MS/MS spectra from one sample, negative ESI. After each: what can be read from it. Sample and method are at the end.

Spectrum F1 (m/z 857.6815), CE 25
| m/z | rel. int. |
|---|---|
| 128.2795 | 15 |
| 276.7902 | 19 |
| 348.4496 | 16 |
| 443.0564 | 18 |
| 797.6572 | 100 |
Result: Likely the lipid SM 41:2;O2 (C46H91N2O6P, [M+CH3COO]-). This scan alone may not settle the call. (p = 0.75). tR 996 s.
Fragment ions: 797.6572: C46H90N2O6P-

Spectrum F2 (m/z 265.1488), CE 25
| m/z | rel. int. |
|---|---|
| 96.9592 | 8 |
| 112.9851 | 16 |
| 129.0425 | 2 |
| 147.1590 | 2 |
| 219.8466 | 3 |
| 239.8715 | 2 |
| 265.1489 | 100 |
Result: Ion formula probably C12H25O4S-. tR 997 s.

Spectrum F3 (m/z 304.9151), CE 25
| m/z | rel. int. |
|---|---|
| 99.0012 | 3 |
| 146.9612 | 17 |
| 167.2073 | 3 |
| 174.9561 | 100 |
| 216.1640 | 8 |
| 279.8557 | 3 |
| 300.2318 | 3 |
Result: Reads as inorganic or metal-containing ion. (p = 0.65). tR 998 s.

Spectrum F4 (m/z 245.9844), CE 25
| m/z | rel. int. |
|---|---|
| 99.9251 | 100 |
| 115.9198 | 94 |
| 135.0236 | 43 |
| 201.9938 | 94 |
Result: Reads as inorganic or metal-containing ion. (p = 0.80). tR 999 s.

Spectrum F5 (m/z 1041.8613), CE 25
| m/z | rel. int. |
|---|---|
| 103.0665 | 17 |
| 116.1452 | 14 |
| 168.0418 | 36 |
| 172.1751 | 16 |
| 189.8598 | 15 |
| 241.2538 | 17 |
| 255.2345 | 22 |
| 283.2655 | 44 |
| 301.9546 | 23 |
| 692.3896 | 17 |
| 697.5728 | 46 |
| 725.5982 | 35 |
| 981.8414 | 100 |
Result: Ion formula probably C60H118N2O9P-. (p = 0.65). tR 1001 s.
Fragment ions: 981.8414: C58H114N2O7P-; 283.2655: C18H35O2-; 255.2345: C16H31O2-; 241.2538: C16H33O-; 116.1452: C7H18N-
Chance of each structure for C59H117N2O7P [M+HCOO]-: CCCCCCCCCCCCCC=CC(OC(=O)CCCCCCCCCCCCCCCCC)C(COP(=O)([O-])OCC[N+](C)(C)C)NC(=O)CCCCCCCCCCCCCCCCC 0.08; CCCCCCCCCCCC=CC(OC(=O)CCCCCCCCCCCCCCCCC)C(COP(=O)([O-])OCC[N+](C)(C)C)NC(=O)CCCCCCCCCCCCCCCCCCC 0.05; none of these 0.87

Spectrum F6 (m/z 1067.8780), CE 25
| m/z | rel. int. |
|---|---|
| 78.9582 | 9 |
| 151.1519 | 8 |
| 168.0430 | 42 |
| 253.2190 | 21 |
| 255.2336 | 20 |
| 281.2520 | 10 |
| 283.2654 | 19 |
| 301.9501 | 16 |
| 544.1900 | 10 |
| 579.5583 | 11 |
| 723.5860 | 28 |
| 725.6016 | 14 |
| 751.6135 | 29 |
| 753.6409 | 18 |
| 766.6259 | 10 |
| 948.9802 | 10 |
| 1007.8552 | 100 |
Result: Ion formula probably C62H120N2O9P-. (p = 0.65). tR 1007 s.
Fragment ions: 1007.8552: C60H116N2O7P-; 766.6259: C46H87O6P-•; 283.2654: C18H35O2-; 255.2336: C16H31O2-; 253.2190: C16H29O2-; 168.0430: C4H11NO4P-

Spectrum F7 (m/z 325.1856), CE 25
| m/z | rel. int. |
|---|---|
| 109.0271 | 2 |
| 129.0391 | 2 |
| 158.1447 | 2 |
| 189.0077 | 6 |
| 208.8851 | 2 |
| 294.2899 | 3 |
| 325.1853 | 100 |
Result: Ion formula probably C20H26N2P-. Possibly formed in the source. tR 1011 s.

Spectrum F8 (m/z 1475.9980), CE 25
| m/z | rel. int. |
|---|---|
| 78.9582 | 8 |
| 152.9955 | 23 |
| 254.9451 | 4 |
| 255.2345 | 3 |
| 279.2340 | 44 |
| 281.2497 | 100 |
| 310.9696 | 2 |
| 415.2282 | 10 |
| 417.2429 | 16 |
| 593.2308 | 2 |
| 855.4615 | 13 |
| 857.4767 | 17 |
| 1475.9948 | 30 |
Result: Ion formula probably C83H145O17P2-. (p = 0.64). tR 1012 s.
Fragment ions: 1475.9948: C83H145O17P2- precursor; 417.2429: C21H38O6P-; 415.2282: C28H31O3-; 281.2497: C18H33O2-; 279.2340: C18H31O2-; 152.9955: C3H6O5P-

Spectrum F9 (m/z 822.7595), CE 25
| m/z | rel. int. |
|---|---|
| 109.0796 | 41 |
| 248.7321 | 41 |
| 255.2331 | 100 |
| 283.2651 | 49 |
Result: Ion formula probably C51H100NO6-. (p = 0.79). tR 1012 s.
Fragment ions: 283.2651: C18H35O2-; 255.2331: C16H31O2-

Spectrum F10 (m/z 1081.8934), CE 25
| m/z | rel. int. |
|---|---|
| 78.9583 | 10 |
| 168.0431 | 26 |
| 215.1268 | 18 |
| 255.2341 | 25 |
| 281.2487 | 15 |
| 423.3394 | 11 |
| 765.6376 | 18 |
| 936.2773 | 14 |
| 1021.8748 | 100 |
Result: Ion formula C63H122N2O9P-; adduct and structure open. tR 1013 s.

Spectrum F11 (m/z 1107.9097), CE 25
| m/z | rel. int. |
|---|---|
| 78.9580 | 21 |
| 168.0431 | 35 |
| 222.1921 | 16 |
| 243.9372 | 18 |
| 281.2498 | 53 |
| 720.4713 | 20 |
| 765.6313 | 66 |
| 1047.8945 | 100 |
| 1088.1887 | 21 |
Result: Ion formula probably C65H124N2O9P-. tR 1014 s.

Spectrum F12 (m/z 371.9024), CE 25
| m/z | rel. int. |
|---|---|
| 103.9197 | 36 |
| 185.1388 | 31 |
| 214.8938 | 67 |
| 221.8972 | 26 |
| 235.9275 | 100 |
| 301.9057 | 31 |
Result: Reads as inorganic or metal-containing ion. (p = 0.65). tR 1014 s.

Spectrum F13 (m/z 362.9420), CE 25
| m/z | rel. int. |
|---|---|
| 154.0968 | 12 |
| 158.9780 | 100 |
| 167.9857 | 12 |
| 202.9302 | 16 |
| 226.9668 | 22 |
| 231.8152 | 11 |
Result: Reads as inorganic or metal-containing ion. (p = 0.80). tR 1015 s.

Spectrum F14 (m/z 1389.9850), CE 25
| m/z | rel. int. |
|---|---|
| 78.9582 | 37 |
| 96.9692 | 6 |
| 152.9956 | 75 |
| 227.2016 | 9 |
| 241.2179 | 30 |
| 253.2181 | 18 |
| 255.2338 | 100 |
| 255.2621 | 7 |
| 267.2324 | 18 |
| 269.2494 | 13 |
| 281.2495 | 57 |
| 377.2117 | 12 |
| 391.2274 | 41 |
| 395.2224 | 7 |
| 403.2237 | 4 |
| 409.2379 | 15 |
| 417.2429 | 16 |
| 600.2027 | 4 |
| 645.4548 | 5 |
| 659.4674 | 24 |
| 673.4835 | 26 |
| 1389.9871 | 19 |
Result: A weak lead: CL 67:2, C76H144O17P2, [M-H]-. (p = 0.53). tR 1016 s.
Fragment ions: 1389.9871: C76H143O17P2- precursor; 417.2429: C21H38O6P-; 409.2379: C19H38O7P-; 395.2224: C18H36O7P-; 391.2274: C19H36O6P-; 377.2117: C18H34O6P-; 281.2495: C18H33O2-; 269.2494: C17H33O2-; 255.2338: C16H31O2-; 253.2181: C16H29O2-; 241.2179: C15H29O2-; 227.2016: C14H27O2-; 152.9956: C3H6O5P-; 96.9692: H2O4P-

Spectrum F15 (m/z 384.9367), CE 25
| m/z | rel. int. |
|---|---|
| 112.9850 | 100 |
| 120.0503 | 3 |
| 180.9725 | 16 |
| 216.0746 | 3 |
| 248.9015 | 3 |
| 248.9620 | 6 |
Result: Reads as salt cluster ion (C6O6F9Na2-). (p = 0.96). tR 1016 s.

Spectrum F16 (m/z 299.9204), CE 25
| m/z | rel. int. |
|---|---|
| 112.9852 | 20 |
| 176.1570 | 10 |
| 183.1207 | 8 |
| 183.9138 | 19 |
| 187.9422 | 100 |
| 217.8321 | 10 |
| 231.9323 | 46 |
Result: Reads as inorganic or metal-containing ion. This scan alone may not settle the call. (p = 0.78). tR 1018 s.

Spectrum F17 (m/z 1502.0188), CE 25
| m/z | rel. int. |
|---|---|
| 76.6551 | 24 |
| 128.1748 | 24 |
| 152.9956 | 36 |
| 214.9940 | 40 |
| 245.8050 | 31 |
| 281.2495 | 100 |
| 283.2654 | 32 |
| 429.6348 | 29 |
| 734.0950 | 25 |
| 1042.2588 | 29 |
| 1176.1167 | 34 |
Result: A weak lead: CL 76:9, C85H148O17P2, [M-H]-. tR 1019 s.

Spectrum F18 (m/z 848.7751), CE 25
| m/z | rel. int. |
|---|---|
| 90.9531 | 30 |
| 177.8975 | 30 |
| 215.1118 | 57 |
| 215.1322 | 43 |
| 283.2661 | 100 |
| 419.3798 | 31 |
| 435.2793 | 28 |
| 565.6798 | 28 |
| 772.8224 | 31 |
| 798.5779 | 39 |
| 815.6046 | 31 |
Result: Ion formula probably C53H102NO6-. This scan alone may not settle the call. tR 1020 s.

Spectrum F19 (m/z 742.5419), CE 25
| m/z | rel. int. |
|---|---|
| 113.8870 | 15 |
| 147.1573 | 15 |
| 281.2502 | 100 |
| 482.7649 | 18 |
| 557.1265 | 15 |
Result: C41H77NO8P-; most likely C41H78NO8P as [M-H]-. No structure assigned. Likely class: Glycerophospholipids. (p = 0.85). tR 1023 s.
Fragment ions: 281.2502: C18H33O2-

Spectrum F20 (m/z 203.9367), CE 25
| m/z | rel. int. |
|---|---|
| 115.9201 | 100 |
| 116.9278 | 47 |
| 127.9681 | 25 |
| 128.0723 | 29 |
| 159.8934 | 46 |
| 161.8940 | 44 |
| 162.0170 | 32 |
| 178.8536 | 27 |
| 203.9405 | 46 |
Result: Reads as inorganic or metal-containing ion. (p = 0.65). tR 1023 s.

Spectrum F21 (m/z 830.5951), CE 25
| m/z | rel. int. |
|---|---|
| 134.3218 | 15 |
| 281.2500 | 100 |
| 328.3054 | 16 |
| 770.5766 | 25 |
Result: Likely the lipid PC 36:2 (C44H84NO8P, [M+HCOO]-). (p = 0.81). tR 1028 s.
Fragment ions: 281.2500: C18H33O2-

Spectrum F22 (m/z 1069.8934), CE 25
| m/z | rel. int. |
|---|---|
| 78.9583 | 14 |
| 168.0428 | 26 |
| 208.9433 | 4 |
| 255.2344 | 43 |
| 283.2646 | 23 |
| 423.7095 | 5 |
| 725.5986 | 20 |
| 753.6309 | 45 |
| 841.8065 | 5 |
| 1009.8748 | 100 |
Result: Ion formula probably C62H122N2O9P-. (p = 0.50). tR 1029 s.
Fragment ions: 753.6309: C44H86N2O5P-; 725.5986: C42H82N2O5P-; 283.2646: C18H35O2-; 255.2344: C16H31O2-; 168.0428: C4H11NO4P-
Chance of each structure for C61H122N2O7P [M+HCOO]-: CCCCCCCCCCCCCC=CC(OC(=O)CCCCCCCCCCCCCCC)C(COP(=O)(O)OCC[N+](C)(C)C)NC(=O)CCCCCCCCCCCCCCCCCCCCC 0.07; CCCCCCCCCCCC=CC(OC(=O)CCCCCCCCCCCCCCC)C(COP(=O)(O)OCC[N+](C)(C)C)NC(=O)CCCCCCCCCCCCCCCCCCCCCCC 0.05; none of these 0.88

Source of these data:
Organism or sample type: Homo sapiens
Mass spectrometer: ABI Sciex 6600 TripleTOF
Genotype: wild type
Material: Cultured cells
Strain: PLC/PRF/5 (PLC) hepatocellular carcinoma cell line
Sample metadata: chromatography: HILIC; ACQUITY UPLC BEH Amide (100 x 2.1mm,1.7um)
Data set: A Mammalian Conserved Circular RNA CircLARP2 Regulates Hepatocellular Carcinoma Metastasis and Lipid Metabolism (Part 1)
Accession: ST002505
